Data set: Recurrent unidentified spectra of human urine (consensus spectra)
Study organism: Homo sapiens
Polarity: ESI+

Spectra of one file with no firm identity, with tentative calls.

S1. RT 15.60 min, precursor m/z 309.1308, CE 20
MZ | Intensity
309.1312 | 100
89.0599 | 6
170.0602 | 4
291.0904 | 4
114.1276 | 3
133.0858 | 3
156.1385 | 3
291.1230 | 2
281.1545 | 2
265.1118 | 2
Low-mass fragments fit 156.1385 C9H18NO+, 133.0858 C6H13O3+, 114.1276 C7H16N+, 89.0599 C4H9O2+. No formula scored well. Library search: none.

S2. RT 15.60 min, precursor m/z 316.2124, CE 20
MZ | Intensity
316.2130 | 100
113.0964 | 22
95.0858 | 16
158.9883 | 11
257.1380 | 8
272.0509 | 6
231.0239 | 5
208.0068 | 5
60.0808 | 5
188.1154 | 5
Tentative composition C16H30NO5+.
Peak formulas, by exact mass: 316.2130 = C16H30NO5+ (precursor); 257.1380 = C13H21O5+ (C3H9N lost); 113.0964 = C7H13O+; 95.0858 = C7H11+; 60.0808 = C3H10N+

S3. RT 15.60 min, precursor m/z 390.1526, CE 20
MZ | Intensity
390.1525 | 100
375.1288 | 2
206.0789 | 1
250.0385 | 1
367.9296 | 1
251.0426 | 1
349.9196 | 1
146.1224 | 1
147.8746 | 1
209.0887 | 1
Ion formula C18H25NNaO7+; adduct and structure open. Another ion of the same compound would help confirm this.

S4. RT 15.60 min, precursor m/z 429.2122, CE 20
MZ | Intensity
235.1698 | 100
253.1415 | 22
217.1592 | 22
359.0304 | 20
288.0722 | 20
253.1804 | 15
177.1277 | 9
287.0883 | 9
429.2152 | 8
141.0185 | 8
Tentative composition C21H33O9+.
Peak formulas, by exact mass: 429.2152 = C21H33O9+ (precursor); 253.1804 = C15H25O3+ (C6H8O6 lost); 235.1698 = C15H23O2+ (C6H10O7 lost); 217.1592 = C15H21O+; 177.1277 = C12H17O+; 141.0185 = C6H5O4+

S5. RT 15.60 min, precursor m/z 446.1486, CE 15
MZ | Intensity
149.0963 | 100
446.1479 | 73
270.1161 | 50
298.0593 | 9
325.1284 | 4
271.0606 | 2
Precursor loses C6H8O6 to 270.1161. Tentative formulas, best first: C19H28NO9S+, score 0.60. Assuming C19H28NO9S+: main product ions: 298.0593 C9H16NO8S+, 270.1161 C13H20NO3S+, 149.0963 C10H13O+. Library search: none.

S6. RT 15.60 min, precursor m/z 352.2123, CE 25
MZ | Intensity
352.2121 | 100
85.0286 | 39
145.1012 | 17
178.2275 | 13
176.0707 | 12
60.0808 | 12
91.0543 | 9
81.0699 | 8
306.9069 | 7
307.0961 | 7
Likely formula C19H29NO5 ([M+H]+, ion C19H30NO5+).
Peak formulas, by exact mass: 352.2121 = C19H30NO5+ (precursor); 176.0707 = C10H10NO2+ (C9H20O3 lost); 145.1012 = C11H13+; 91.0543 = C7H7+; 85.0286 = C4H5O2+; 81.0699 = C6H9+; 60.0808 = C3H10N+

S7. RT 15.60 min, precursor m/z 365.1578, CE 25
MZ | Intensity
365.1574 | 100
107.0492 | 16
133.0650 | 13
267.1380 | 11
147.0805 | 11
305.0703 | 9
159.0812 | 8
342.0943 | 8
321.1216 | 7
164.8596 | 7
Tentative composition C14H30KO8+. Another ion of the same compound would help confirm this.

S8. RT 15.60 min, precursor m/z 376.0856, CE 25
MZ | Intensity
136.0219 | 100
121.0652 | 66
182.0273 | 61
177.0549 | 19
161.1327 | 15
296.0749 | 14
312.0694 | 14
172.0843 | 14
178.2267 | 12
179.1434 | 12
Likely formula C18H17NO6S ([M+H]+, ion C18H18NO6S+). A better scan would help confirm this.
Peak formulas, by exact mass: 312.0694 = C17H14NO3S+ (CH2O2 + H2O lost); 296.0749 = C17H14NO2S+ (CH4O4 lost); 182.0273 = C8H8NO2S+ (C10H10O4 lost); 177.0549 = C10H9O3+ (C8H9NO3S lost); 136.0219 = C7H6NS+; 121.0652 = C8H9O+
